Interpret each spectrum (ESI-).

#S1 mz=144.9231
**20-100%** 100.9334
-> Reads as inorganic or metal-containing ion. A better scan would help confirm this. It comes off at 393 s. CE 30.

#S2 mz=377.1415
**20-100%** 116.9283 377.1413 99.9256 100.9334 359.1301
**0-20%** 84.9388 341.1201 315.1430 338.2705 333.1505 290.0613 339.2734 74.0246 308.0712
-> Mass differences fit H2O to 359.1301, 2 H2O to 341.1201. No formula scored well. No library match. It comes off at 391 s. CE 30.

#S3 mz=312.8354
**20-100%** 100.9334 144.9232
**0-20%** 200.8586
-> Reads as inorganic or metal-containing ion. It comes off at 397 s. CE 30.

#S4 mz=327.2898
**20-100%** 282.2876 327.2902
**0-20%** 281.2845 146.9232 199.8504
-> Ion formula probably C20H39O3-. Much of the strong signal is not assigned to this ion. It comes off at 397 s. CE 30.

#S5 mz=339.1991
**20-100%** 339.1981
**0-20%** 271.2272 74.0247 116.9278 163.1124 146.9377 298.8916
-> Ion formula probably C19H31O3S-. A better scan would help confirm this. It comes off at 388 s. CE 30.

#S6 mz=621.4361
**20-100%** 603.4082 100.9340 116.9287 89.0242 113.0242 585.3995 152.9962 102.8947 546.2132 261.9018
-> The ion is C36H61O8-. A better scan would help confirm this. It comes off at 394 s. CE 30.

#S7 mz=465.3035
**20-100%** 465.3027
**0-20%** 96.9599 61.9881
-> Likely cholesterol sulfate, CC(C)CCCC(C)C1CCC2C3CC=C4CC(OS(=O)(=O)O)CCC4(C)C3CCC12C or a close isomer (C27H46O4S, [M-H]-). Likely class: Steroids and steroid derivatives. It comes off at 390 s. CE 30.
Chance of each structure for C27H46O4S [M-H]-: cholesterol sulfate, CC(C)CCCC(C)C1CCC2C3CC=C4CC(OS(=O)(=O)O)CCC4(C)C3CCC12C (0.33); CC(CCC(C)(C)C)C1CCC2C3CC=C4CC(OS(=O)(=O)O)CCC4(C)C3CCC12C (0.05); CCC(C)CCC(C)C1CCC2C3CC=C4CC(OS(=O)(=O)O)CCC4(C)C3CCC12C (in silico) (0.03); not listed (0.59)
Peak assignments: 465.3027: precursor; 96.9599: HO4S-

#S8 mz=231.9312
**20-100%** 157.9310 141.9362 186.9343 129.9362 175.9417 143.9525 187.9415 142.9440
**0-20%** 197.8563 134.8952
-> Reads as inorganic or metal-containing ion. It comes off at 391 s. CE 30.

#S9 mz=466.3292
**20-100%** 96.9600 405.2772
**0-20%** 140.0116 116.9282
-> Ion formula probably C23H49NO6P-. The spectrum may be mixed. It comes off at 391 s. CE 30.

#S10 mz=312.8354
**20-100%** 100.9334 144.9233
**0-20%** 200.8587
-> Reads as inorganic or metal-containing ion. It comes off at 392 s. CE 30.

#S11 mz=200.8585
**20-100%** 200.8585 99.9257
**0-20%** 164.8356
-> Reads as inorganic or metal-containing ion. It comes off at 388 s. CE 30.

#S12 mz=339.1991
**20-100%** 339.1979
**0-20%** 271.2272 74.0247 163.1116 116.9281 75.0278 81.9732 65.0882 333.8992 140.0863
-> Ion formula probably C19H31O3S-. A better scan would help confirm this. It comes off at 392 s. CE 30.

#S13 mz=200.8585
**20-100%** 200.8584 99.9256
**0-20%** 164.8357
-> Reads as inorganic or metal-containing ion. It comes off at 397 s. CE 30.

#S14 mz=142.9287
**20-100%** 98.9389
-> Reads as inorganic or metal-containing ion. A better scan would help confirm this. It comes off at 388 s. CE 30.

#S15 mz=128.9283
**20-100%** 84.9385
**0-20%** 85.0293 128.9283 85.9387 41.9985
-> Reads as inorganic or metal-containing ion. It comes off at 394 s. CE 30.

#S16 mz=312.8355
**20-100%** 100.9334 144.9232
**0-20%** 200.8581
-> Reads as inorganic or metal-containing ion. It comes off at 388 s. CE 30.

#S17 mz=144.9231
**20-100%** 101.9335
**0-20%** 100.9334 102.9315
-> Reads as inorganic or metal-containing ion. It comes off at 395 s. CE 30.

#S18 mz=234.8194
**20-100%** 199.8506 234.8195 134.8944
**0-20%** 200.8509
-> Reads as inorganic or metal-containing ion. It comes off at 389 s. CE 30.

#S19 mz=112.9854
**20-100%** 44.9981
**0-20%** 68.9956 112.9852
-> Ion formula probably C2F3O2-. Much of the strong signal is not assigned to this ion. It comes off at 398 s. CE 30.

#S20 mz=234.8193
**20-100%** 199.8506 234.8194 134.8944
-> Reads as inorganic or metal-containing ion. It comes off at 395 s. CE 30.

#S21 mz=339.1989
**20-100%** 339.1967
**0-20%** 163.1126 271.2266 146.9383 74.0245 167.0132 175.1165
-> Ranked ion formulas (unconfirmed): C19H31O3S- (score 0.53, explains 63%). Top candidate: [M-H]- of C19H32O3S. If C19H31O3S-: fragments: 175.1165 C9H19OS-, 163.1126 C11H15O-. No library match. It comes off at 397 s. CE 30.

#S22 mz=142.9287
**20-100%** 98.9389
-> Reads as inorganic or metal-containing ion. A better scan would help confirm this. It comes off at 392 s. CE 30.

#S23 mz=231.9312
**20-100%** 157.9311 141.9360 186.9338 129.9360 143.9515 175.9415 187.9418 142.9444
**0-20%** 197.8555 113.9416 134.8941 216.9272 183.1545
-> Reads as inorganic or metal-containing ion. It comes off at 395 s. CE 30.

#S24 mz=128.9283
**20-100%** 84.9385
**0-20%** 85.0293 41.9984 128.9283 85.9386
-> Reads as inorganic or metal-containing ion. It comes off at 389 s. CE 30.

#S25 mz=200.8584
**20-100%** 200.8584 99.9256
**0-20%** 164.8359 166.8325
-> Reads as inorganic or metal-containing ion. It comes off at 392 s. CE 30.

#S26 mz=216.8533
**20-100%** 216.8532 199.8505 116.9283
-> Reads as inorganic or metal-containing ion. It comes off at 390 s. CE 30.

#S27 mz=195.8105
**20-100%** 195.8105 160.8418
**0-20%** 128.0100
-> Reads as inorganic or metal-containing ion. A better scan would help confirm this. It comes off at 391 s. CE 30.

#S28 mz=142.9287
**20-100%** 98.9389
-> Reads as inorganic or metal-containing ion. It comes off at 397 s. CE 30.

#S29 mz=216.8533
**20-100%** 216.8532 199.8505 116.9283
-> Reads as inorganic or metal-containing ion. It comes off at 394 s. CE 30.

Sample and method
Species: Mus musculus
Mass spectrometer: Thermo Orbitrap Exploris 120
Preparation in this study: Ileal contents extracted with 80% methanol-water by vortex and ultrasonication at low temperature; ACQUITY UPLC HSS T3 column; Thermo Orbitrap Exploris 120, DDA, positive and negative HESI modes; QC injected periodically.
Dose: 12 mg/kg
Material: ileal contents
Time: 8 weeks
Treatment: sodium fluoride (gavage)
Strain: C57BL/6J
Extract: 80% methanol-water
Study: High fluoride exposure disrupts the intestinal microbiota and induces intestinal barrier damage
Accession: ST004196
